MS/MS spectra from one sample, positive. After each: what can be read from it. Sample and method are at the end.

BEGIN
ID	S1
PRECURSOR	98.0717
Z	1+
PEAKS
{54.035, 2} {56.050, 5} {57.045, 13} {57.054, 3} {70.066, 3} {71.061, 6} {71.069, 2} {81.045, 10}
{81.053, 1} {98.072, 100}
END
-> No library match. Formula candidates: C4H8N3+ (72% of fragment height). Top candidate: [M+H]+ of C4H7N3. If C4H8N3+: assigned ions: 81.045 C4H5N2+, 71.061 C3H7N2+, 57.045 C2H5N2+, 56.050 C3H6N+, 54.035 C3H4N+. Mass differences fit NH3 to 81.045, HCN to 71.061. Observed at 19.0 min.

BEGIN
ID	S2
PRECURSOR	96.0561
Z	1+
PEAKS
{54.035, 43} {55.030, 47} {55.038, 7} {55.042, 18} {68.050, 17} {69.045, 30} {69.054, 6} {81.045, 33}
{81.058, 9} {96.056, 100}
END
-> Best ion formula, uncertain: C4H6N3+. Confidence 0.70. Observed at 18.9 min.
Annotated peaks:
- 96.056 = C4H6N3+ (precursor)
- 69.045 = C3H5N2+ loss of HCN
- 55.030 = C2H3N2+ loss of C2H3N
- 54.035 = C3H4N+ loss of CH2N2
Ranked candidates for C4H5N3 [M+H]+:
- 2-aminopyrimidine, Nc1ncccn1, p=0.14
- something else, p=0.86

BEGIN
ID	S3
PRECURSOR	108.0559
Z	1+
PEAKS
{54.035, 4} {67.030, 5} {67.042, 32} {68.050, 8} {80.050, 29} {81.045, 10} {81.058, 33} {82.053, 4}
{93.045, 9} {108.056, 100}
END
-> Likely formula C5H5N3 ([M+H]+, ion C5H6N3+). Observed at 18.9 min.

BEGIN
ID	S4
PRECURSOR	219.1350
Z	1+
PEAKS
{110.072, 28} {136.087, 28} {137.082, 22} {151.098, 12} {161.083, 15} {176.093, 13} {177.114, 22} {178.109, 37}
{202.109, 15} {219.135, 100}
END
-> Best ion formula, uncertain: C10H15N6+. Confidence 0.74. Observed at 18.9 min.
Annotated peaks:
- 219.135 = C10H15N6+ (precursor)
- 202.109 = C10H12N5+ loss of NH3
- 178.109 = C8H12N5+ loss of C2H3N
- 176.093 = C8H10N5+ loss of C2H5N
- 161.083 = C8H9N4+ loss of C2H6N2
- 151.098 = C7H11N4+ loss of C3H4N2
- 137.082 = C6H9N4+ loss of C4H6N2
- 136.087 = C7H10N3+ loss of C3H5N3
- 110.072 = C5H8N3+ loss of C5H7N3

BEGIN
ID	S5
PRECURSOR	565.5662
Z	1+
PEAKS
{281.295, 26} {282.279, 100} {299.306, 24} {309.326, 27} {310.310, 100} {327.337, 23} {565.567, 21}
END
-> The ion is C36H73N2O2+. Observed at 19.0 min.

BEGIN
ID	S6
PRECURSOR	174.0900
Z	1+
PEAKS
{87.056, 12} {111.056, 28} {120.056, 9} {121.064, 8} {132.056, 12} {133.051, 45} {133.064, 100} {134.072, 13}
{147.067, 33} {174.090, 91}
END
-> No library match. No confident formula. Low-mass fragments fit 134.072 C7H8N3+, 133.051 C6H5N4+, 132.056 C7H6N3+, 120.056 C6H6N3+. Observed at 19.0 min.

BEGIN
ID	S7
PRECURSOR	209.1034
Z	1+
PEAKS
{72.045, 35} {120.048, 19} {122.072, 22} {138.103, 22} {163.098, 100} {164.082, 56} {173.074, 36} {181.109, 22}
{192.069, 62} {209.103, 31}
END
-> Likely formula C9H12N4O2 ([M+H]+, ion C9H13N4O2+). A better scan would help confirm this. Confidence 0.70. Observed at 18.9 min.
Annotated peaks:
- 209.103 = C9H13N4O2+ (precursor)
- 181.109 = C8H13N4O+ loss of CO
- 164.082 = C8H10N3O+ loss of CH3NO
- 163.098 = C8H11N4+ loss of CH2O2
- 138.103 = C7H12N3+ loss of C2HNO2
- 122.072 = C6H8N3+ loss of C3H5NO2
- 72.045 = C3H6NO+ loss of C6H7N3O

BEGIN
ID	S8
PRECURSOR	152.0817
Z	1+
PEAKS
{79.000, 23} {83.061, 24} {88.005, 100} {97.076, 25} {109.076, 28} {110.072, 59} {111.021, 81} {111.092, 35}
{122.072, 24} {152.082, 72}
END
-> The ion is C7H10N3O+. A better scan would help confirm this. Observed at 18.9 min.

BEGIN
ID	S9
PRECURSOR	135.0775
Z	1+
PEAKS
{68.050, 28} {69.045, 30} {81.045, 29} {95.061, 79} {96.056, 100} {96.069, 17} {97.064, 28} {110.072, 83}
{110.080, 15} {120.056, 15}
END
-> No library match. No confident formula. Mass differences fit 3 H2O to 81.045. Low-mass fragments fit 120.056 C6H6N3+, 69.045 C3H5N2+, 68.050 C4H6N+. Observed at 19.0 min.

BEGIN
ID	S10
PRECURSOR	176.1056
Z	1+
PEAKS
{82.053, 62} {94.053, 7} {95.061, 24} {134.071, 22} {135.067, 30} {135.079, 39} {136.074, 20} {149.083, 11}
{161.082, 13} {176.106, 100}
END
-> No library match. No confident formula. Low-mass fragments fit 149.083 C7H9N4+, 135.067 C6H7N4+, 134.071 C7H8N3+. Observed at 18.9 min.

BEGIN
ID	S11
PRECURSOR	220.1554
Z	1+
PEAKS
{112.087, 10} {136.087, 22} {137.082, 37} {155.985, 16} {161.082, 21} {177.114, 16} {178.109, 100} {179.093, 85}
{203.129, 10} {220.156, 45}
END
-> Best ion formula, uncertain: C11H18N5+. Confidence 0.52. Observed at 19.0 min.
Annotated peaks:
- 220.156 = C11H18N5+ (precursor)
- 203.129 = C11H15N4+ loss of NH3
- 178.109 = C8H12N5+ loss of C3H6
- 161.082 = C8H9N4+ loss of C3H9N
- 137.082 = C6H9N4+ loss of C5H9N
- 136.087 = C7H10N3+ loss of C4H8N2
- 112.087 = C5H10N3+ loss of C6H8N2

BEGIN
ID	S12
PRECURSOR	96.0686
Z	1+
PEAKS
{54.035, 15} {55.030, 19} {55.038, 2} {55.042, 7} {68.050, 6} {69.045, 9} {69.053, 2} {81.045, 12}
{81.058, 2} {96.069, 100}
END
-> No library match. No confident formula. Low-mass fragments fit 81.045 C4H5N2+, 69.045 C3H5N2+, 68.050 C4H6N+, 55.030 C2H3N2+, 54.035 C3H4N+. Observed at 18.9 min.

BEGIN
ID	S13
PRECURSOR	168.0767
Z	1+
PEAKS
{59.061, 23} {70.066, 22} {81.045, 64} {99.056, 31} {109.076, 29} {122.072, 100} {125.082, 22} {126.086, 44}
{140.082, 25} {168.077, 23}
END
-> Likely formula C7H9N3O2 ([M+H]+, ion C7H10N3O2+). Confidence 0.73. Observed at 19.0 min.
Annotated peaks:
- 168.077 = C7H10N3O2+ (precursor)
- 140.082 = C6H10N3O+ loss of CO
- 122.072 = C6H8N3+ loss of CH2O2
- 109.076 = C6H9N2+ loss of CHNO2
- 99.056 = C4H7N2O+ loss of C3H3NO
- 81.045 = C4H5N2+ loss of C3H5NO2
- 70.066 = C4H8N+ loss of C3H2N2O2
- 59.061 = C2H7N2+ loss of C5H3NO2
Ranked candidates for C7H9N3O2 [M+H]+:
- 2-(4-amino-2-methylpyrimidin-5-yl)acetic acid, Cc1ncc(CC(=O)O)c(N)n1, p=0.17
- Spinacine, O=C(O)C1Cc2[nH]cnc2CN1, p=0.05
- something else, p=0.78

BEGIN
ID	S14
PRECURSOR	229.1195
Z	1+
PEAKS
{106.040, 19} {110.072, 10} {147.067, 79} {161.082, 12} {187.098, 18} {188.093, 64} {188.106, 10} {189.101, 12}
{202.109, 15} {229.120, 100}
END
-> Best ion formula, uncertain: C11H13N6+. Confidence 0.57. Observed at 19.0 min.
Annotated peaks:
- 229.120 = C11H13N6+ (precursor)
- 202.109 = C10H12N5+ loss of HCN
- 189.101 = C9H11N5+•
- 188.106 = C10H12N4+•
- 188.093 = C9H10N5+ loss of C2H3N
- 187.098 = C10H11N4+ loss of CH2N2
- 161.082 = C8H9N4+ loss of C3H4N2
- 147.067 = C7H7N4+ loss of C4H6N2
- 110.072 = C5H8N3+ loss of C6H5N3
- 106.040 = C5H4N3+ loss of C6H9N3

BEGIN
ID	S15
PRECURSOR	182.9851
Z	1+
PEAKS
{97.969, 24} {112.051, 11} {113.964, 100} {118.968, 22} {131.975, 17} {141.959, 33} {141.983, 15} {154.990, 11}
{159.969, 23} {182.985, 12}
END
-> Likely iron adduct ion: FeC5H7N2O2+. Confidence 0.93. Observed at 18.9 min.

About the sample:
Organism: Gossypium
Mass spectrometer: Q Exactive
Preparation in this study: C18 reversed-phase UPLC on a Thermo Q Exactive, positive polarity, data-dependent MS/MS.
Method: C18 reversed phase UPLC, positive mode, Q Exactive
Material: cotton leaves
Data set: Massive Cotton pos gutcontent faeces
MassIVE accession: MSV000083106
